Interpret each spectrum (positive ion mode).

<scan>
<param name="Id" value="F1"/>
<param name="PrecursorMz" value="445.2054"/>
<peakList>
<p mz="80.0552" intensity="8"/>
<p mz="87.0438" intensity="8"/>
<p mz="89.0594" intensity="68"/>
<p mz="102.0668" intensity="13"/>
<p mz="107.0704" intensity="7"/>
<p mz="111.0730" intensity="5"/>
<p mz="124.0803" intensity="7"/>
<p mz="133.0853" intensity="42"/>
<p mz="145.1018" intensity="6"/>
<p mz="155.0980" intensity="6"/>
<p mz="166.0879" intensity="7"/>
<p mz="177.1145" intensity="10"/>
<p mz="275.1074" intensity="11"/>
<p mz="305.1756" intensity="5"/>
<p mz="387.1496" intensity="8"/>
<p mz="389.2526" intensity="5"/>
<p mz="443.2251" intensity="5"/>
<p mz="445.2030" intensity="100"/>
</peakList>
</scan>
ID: Low-mass fragments fit 145.1018 C11H13+, 107.0704 C4H11O3+, 89.0594 C4H9O2+, 87.0438 C4H7O2+. No confident formula. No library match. It comes off at 2.8 min.

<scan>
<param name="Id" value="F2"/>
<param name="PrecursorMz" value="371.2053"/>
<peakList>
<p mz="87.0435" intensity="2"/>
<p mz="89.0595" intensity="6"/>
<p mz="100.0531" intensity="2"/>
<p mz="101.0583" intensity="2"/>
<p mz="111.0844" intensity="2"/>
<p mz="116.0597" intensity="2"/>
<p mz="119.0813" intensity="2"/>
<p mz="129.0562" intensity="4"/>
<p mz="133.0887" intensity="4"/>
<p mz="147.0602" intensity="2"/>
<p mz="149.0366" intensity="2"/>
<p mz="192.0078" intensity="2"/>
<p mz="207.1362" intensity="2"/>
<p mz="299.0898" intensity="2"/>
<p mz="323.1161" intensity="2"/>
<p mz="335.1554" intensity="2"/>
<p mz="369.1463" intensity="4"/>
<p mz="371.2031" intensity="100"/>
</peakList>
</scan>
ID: Low-mass fragments fit 119.0813 C4H11N2O2+, 89.0595 C4H9O2+, 87.0435 C4H7O2+. No confident formula. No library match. It comes off at 2.8 min.

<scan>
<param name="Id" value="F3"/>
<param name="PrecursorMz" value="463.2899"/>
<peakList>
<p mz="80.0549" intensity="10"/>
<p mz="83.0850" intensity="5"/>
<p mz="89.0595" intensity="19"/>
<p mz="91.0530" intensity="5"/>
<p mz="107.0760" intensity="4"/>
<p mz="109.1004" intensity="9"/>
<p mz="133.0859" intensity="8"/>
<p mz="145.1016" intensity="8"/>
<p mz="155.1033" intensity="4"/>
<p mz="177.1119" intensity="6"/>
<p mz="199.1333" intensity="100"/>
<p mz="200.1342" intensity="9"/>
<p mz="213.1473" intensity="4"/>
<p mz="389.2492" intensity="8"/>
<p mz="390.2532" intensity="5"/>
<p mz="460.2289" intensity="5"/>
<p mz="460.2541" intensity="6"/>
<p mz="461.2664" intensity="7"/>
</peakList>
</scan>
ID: Low-mass fragments fit 145.1016 C11H13+, 109.1004 C8H13+, 89.0595 C4H9O2+, 83.0850 C6H11+. No confident formula. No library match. It comes off at 2.9 min.

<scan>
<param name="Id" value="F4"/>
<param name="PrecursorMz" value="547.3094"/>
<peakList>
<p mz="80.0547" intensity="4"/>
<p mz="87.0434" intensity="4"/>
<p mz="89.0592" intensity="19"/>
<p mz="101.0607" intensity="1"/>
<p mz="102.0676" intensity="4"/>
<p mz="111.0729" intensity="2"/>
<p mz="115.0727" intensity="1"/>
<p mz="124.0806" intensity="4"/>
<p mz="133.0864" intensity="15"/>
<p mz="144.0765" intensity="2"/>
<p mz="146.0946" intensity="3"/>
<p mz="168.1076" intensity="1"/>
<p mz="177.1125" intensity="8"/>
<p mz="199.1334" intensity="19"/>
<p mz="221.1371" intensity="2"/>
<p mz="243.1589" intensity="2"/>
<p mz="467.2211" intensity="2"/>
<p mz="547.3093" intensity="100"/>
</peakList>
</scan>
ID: Low-mass fragments fit 133.0864 C6H13O3+, 101.0607 C5H9O2+, 89.0592 C4H9O2+, 87.0434 C4H7O2+. No confident formula. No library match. It comes off at 2.9 min.

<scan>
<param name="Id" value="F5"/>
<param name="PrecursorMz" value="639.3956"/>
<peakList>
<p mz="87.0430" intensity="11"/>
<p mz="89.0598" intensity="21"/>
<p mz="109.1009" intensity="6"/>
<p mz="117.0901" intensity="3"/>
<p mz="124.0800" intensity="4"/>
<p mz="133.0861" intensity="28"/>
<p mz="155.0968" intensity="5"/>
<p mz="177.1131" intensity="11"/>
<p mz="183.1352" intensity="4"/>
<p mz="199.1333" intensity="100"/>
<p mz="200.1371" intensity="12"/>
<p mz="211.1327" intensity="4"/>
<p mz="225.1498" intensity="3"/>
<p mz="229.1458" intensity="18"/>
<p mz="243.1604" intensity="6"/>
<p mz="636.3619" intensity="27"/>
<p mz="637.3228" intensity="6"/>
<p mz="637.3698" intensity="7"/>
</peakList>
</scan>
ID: Low-mass fragments fit 109.1009 C8H13+, 89.0598 C4H9O2+, 87.0430 C4H7O2+. No confident formula. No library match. It comes off at 2.9 min.

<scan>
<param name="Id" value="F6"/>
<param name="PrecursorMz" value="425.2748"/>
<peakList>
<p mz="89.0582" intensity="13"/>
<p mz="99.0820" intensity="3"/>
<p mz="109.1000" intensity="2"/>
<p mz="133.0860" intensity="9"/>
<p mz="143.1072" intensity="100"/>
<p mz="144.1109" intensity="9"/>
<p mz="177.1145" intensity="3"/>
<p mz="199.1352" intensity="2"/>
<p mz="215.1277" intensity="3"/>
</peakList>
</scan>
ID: Ion formula probably C20H41O9+. A better scan would help confirm this. It comes off at 3.0 min.
Annotated peaks: 133.0860 C6H13O3+ | 143.1072 C8H15O2+

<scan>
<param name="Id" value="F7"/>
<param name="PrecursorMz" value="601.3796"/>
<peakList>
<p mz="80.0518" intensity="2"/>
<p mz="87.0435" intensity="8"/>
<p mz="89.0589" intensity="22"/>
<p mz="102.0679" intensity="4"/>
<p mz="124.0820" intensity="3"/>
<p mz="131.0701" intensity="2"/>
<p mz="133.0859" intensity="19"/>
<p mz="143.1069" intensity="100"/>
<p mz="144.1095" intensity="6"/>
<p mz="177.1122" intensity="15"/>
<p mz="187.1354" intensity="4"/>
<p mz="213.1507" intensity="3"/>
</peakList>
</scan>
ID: Ion formula probably C28H57O13+. It comes off at 3.0 min.
Annotated peaks: 87.0435 C4H7O2+ | 89.0589 C4H9O2+ | 133.0859 C6H13O3+ | 143.1069 C8H15O2+ | 177.1122 C8H17O4+
Chance of each structure for C28H56O13 [M+H]+: CCCCCC(=O)OCCOCCOCCOCCOCCOCCOCCOCCOCCOCCOCCO: 48% | other: 52%

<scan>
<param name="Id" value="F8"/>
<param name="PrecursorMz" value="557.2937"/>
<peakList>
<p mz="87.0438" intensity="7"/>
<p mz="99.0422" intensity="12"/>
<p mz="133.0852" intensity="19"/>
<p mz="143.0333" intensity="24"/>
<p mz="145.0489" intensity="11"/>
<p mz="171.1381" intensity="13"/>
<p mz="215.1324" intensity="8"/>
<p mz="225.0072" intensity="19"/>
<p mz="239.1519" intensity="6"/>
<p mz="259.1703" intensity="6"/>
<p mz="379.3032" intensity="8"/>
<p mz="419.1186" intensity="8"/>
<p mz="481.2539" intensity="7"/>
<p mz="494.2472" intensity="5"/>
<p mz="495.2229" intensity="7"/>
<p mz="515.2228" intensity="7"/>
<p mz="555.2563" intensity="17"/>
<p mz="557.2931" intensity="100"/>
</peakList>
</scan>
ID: Low-mass fragments fit 87.0438 C4H7O2+. No confident formula. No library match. It comes off at 3.3 min.

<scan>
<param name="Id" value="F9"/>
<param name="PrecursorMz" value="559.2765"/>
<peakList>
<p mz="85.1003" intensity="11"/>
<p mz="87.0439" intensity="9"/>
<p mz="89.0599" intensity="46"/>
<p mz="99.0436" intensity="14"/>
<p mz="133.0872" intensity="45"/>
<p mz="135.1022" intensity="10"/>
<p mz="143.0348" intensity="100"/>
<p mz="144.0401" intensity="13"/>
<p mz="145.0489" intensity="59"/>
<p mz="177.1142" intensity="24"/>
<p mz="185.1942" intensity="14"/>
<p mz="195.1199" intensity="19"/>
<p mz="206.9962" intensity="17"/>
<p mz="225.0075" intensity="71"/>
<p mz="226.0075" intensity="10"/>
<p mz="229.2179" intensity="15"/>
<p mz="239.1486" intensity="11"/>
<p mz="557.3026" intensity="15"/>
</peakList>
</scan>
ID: Low-mass fragments fit 135.1022 C6H15O3+, 89.0599 C4H9O2+, 87.0439 C4H7O2+, 85.1003 C6H13+. No confident formula. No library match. It comes off at 3.3 min.

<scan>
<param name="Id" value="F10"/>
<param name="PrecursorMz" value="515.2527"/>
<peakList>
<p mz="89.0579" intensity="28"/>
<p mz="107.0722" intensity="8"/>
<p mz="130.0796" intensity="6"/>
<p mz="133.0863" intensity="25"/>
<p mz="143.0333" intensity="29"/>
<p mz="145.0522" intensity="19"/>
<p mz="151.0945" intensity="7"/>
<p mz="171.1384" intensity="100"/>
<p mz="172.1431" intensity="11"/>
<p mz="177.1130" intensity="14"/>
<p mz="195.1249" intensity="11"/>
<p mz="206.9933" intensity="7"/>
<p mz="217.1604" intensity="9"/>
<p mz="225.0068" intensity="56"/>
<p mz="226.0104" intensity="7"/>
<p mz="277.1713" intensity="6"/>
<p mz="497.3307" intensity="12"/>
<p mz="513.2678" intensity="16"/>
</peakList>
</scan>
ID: Likely formula C22H42O11S ([M+H]+, ion C22H43O11S+). Class: Fatty Acyls. A better scan would help confirm this. It comes off at 3.3 min.
Annotated peaks: 133.0863 C6H13O3+ | 143.0333 C6H7O4+ | 171.1384 C10H19O2+ | 177.1130 C8H17O4+ | 225.0068 C6H9O7S+
Chance of each structure for C22H42O11S [M+H]+: CCCCCCCCCCOCCOCCOCCOCCOC(=O)CC(C(=O)O)S(=O)(=O)O (in silico): 9% | CCCCCCCCCCOCCOCCOCCOCCOC(=O)C(CC(=O)O)S(=O)(=O)O (in silico): 4% | other: 87%

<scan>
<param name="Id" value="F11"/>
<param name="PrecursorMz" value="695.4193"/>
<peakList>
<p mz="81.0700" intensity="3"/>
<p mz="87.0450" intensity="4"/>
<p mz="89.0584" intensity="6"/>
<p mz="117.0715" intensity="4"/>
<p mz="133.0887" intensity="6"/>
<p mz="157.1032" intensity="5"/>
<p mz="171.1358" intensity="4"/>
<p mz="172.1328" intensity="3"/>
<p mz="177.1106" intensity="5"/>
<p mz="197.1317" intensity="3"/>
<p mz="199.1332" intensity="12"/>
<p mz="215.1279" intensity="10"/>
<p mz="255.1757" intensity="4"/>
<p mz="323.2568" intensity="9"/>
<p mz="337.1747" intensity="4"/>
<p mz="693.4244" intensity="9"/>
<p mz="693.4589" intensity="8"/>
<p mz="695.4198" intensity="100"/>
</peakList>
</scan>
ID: Composition C32H64NaO14+; not identified further. Another ion of the same compound would help confirm this. It comes off at 3.4 min.

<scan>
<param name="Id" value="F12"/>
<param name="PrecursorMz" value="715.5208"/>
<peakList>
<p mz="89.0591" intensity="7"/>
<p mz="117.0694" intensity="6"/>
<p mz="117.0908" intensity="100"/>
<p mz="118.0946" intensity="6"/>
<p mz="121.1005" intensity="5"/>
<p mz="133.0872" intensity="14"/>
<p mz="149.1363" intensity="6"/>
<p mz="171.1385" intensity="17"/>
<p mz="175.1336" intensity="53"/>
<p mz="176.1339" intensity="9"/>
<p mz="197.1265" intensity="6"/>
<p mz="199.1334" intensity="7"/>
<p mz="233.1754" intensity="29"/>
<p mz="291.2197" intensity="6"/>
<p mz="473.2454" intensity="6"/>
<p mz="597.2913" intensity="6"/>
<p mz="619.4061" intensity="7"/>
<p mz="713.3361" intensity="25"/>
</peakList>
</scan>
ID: Tentatively PPG (12), CC(O)COC(C)COC(C)COC(C)COC(C)COC(C)COC(C)COC(C)COC(C)COC(C)COC(C)COC(C)CO (C36H74O13, [M+H]+). It comes off at 3.6 min.
Annotated peaks: 89.0591 C4H9O2+ | 117.0694 C9H9+ | 117.0908 C6H13O2+ | 121.1005 C9H13+ | 171.1385 C10H19O2+ | 175.1336 C9H19O3+ | 199.1334 C11H19O3+ | 233.1754 C12H25O4+
Chance of each structure for C36H74O13 [M+H]+: PPG (12), CC(O)COC(C)COC(C)COC(C)COC(C)COC(C)COC(C)COC(C)COC(C)COC(C)COC(C)COC(C)CO: 52% | other: 48%

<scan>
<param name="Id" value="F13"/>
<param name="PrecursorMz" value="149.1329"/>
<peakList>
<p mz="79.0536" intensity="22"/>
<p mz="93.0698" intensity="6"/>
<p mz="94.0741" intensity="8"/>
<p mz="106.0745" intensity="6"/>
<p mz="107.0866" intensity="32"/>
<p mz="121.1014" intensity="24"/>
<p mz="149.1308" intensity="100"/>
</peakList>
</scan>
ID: Neutral losses: C2H4 to 121.1014, C3H6 to 107.0866, C4H8 to 93.0698. Low-mass fragments fit 121.1014 C9H13+, 93.0698 C7H9+, 79.0536 C6H7+. No confident formula. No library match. It comes off at 3.6 min.

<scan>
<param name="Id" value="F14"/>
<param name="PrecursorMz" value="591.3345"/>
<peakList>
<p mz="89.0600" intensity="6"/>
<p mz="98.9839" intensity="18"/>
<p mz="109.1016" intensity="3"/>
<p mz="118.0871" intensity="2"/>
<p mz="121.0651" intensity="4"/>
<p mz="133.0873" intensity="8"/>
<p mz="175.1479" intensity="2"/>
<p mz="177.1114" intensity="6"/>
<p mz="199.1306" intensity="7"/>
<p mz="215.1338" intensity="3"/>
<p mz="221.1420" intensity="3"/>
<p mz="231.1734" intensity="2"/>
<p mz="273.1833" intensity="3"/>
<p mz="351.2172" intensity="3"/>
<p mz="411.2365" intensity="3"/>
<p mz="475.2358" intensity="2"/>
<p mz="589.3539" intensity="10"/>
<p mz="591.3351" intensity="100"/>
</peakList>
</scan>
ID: Low-mass fragments fit 121.0651 C8H9O+, 118.0871 C5H12NO2+, 109.1016 C8H13+, 89.0600 C4H9O2+. No confident formula. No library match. It comes off at 3.7 min.

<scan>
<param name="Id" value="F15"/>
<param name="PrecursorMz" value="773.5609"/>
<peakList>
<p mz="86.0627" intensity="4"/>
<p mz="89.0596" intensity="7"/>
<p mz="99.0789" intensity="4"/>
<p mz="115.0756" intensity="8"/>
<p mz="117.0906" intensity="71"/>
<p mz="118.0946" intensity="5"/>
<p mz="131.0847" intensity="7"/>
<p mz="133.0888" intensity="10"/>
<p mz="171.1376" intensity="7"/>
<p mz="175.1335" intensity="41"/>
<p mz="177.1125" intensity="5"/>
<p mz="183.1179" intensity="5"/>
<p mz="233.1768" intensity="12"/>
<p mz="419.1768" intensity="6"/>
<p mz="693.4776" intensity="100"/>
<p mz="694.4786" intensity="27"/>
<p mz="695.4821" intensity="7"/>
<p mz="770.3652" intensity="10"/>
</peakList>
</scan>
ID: Ion formula probably C39H81O14+. It comes off at 3.8 min.
Annotated peaks: 89.0596 C4H9O2+ | 115.0756 C6H11O2+ | 117.0906 C6H13O2+ | 131.0847 C10H11+ | 171.1376 C10H19O2+ | 175.1335 C9H19O3+ | 177.1125 C8H17O4+ | 183.1179 C14H15+ | 693.4776 C36H69O12+ (C3H12O2 lost)
Chance of each structure for C39H80O14 [M+H]+: CC(O)COC(C)COC(C)COC(C)COC(C)COC(C)COC(C)COC(C)COC(C)COC(C)COC(C)COC(C)COC(C)CO: 23% | other: 77%

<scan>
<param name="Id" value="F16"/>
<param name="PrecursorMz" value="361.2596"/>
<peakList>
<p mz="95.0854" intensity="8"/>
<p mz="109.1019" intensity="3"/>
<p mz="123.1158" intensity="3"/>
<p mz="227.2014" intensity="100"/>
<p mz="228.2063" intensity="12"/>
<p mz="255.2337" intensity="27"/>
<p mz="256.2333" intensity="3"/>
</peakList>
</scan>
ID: Low-mass fragments fit 95.0854 C7H11+. Formula candidates: C19H37O6+ 0.38. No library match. It comes off at 5.4 min.

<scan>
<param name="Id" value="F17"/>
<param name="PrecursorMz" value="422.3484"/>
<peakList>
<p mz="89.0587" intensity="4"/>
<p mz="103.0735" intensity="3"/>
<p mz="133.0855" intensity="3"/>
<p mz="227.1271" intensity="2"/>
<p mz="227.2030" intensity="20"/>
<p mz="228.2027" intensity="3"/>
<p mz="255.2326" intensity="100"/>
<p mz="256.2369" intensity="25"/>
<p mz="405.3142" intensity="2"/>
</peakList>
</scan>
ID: Composition C22H48NO6+; not identified further. Some main peaks are unassigned, so the spectrum may be mixed. It comes off at 5.4 min.

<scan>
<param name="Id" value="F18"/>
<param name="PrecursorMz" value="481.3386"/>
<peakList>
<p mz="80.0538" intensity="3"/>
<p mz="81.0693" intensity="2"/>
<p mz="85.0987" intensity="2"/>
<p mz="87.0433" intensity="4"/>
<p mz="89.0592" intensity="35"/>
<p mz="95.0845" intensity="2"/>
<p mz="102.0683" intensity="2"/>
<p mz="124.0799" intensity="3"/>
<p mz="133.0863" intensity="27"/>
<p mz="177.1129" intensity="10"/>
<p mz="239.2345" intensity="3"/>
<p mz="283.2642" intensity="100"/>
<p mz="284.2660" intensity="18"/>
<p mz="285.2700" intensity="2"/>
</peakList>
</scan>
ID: Low-mass fragments fit 133.0863 C6H13O3+, 89.0592 C4H9O2+. Formula candidates: C24H49O9+ 0.40. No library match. It comes off at 5.5 min.

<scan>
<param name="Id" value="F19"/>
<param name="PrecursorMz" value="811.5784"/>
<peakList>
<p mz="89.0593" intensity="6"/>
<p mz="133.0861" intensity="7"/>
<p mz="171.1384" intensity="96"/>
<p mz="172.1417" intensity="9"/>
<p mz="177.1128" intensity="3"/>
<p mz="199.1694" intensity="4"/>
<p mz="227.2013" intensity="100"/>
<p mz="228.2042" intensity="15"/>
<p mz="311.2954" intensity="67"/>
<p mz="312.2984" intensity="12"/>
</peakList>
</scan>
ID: Likely CCCCCCCCCCCC(=O)OCCOCCOCCOCCOCCOCCOCCOCCOCCOCCOCCOC(=O)CCCCCCC or a close isomer (C42H82O14, [M+H]+). It comes off at 6.2 min.
Annotated peaks: 89.0593 C4H9O2+ | 133.0861 C6H13O3+ | 171.1384 C10H19O2+ | 227.2013 C14H27O2+ | 311.2954 C20H39O2+
Chance of each structure for C42H82O14 [M+H]+: CCCCCCCCCCCC(=O)OCCOCCOCCOCCOCCOCCOCCOCCOCCOCCOCCOC(=O)CCCCCCC: 71% | CCCCCCCCCCCC(=O)OCCOCCOCCOCCOCCOCCOCCOCCOCCOCCOCCOC(=O)C(CC)CCCC: 8% | other: 21%

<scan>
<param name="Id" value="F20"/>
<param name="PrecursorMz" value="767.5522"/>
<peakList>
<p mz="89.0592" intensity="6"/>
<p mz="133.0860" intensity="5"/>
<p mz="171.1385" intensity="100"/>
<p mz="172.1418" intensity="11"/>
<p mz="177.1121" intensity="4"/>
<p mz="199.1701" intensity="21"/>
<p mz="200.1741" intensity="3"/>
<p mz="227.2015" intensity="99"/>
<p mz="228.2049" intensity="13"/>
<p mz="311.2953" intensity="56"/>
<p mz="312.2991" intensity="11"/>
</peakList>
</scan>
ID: Tentatively CCCCCCCCCCCC(=O)OCCOCCOCCOCCOCCOCCOCCOCCOCCOCCOC(=O)CCCCCCC or a related isomer (C40H78O13, [M+H]+). It comes off at 6.3 min.
Annotated peaks: 89.0592 C4H9O2+ | 133.0860 C6H13O3+ | 171.1385 C10H19O2+ | 199.1701 C12H23O2+ | 227.2015 C14H27O2+ | 311.2953 C20H39O2+
Chance of each structure for C40H78O13 [M+H]+: CCCCCCCCCCCC(=O)OCCOCCOCCOCCOCCOCCOCCOCCOCCOCCOC(=O)CCCCCCC: 27% | CCCCCCCCCCCCCCCCCC(=O)OCCOCCOCCOCCOCCOCCOCCOCCOCCOCCOC(C)=O: 13% | CCCCCCCCCCCC(=O)OCCOCCOCCOCCOCCOCCOCCOCCOCCOCCOC(=O)C(CC)CCCC: 4% | other: 56%

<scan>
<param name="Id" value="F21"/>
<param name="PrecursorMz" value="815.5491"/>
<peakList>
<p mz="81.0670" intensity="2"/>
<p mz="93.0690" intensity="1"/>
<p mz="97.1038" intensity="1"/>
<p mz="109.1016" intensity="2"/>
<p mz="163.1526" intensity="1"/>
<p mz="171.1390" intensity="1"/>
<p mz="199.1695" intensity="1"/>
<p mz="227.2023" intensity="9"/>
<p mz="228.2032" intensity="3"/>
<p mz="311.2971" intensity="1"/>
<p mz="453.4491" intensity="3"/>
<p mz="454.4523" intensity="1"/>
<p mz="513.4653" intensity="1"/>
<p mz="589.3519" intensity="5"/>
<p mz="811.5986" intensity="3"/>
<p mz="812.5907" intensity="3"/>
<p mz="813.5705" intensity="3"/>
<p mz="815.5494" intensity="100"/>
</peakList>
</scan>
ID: Low-mass fragments fit 171.1390 C10H19O2+, 109.1016 C8H13+. No confident formula. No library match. It comes off at 7.4 min.

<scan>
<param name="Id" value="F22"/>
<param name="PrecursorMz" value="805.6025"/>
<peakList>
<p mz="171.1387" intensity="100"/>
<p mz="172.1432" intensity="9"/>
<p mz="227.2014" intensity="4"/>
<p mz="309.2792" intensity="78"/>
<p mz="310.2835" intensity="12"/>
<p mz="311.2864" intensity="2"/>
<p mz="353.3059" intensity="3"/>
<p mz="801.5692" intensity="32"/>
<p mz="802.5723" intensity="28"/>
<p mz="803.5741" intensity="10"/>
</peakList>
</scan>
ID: Ion formula probably C44H85O12+. It comes off at 7.6 min.
Annotated peaks: 171.1387 C10H19O2+ | 227.2014 C14H27O2+ | 309.2792 C20H37O2+

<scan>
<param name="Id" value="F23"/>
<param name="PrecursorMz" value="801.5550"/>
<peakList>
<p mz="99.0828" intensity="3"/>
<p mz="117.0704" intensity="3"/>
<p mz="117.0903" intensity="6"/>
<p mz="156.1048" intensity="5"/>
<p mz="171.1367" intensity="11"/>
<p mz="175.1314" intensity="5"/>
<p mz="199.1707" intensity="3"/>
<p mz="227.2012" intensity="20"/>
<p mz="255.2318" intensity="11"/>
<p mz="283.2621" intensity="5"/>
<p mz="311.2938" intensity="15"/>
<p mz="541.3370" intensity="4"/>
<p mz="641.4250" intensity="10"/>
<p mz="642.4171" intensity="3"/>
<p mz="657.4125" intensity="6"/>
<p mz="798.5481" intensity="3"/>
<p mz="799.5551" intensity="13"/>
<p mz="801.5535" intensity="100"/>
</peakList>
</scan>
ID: Low-mass fragments fit 117.0704 C9H9+. No confident formula. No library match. It comes off at 8.0 min.

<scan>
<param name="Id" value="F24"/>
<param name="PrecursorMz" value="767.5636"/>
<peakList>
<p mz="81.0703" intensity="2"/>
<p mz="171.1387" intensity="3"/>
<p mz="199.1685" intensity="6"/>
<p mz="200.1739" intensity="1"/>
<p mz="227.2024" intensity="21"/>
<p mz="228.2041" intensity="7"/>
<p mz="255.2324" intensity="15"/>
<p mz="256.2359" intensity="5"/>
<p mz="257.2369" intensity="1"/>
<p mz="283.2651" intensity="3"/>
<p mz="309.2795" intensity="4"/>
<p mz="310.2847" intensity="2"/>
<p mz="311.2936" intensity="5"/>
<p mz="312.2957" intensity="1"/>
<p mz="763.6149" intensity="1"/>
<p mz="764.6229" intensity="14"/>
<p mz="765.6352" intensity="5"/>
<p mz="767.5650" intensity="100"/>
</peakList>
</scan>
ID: Low-mass fragments fit 171.1387 C10H19O2+, 81.0703 C6H9+. No confident formula. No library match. It comes off at 8.2 min.

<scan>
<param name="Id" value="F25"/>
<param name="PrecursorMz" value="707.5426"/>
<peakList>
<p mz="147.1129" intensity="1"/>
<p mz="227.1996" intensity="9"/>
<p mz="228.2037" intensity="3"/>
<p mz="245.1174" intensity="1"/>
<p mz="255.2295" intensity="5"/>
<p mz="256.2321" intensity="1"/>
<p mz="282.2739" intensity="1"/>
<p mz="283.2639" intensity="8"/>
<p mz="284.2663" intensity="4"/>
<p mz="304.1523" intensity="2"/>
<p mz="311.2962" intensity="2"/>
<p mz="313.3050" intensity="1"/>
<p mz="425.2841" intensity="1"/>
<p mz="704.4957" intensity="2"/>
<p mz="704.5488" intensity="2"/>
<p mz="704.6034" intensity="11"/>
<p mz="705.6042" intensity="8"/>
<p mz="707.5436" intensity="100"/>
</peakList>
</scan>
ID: No confident formula. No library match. It comes off at 8.9 min.

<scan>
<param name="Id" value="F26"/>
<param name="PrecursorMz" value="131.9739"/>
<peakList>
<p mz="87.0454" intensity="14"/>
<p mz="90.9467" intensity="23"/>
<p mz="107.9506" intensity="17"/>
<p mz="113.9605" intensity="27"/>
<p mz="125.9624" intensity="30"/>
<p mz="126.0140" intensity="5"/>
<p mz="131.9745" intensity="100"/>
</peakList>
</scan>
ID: Reads as inorganic or metal-containing ion. It comes off at 11.3 min.

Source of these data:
Instrument: maXis
Run type: blank
Method: RP C18 LC-MS/MS positive, maXis qTOF
Study: AMG 500 antibiotics 09222016
Keywords: Fecal, American Gut, antibiotic
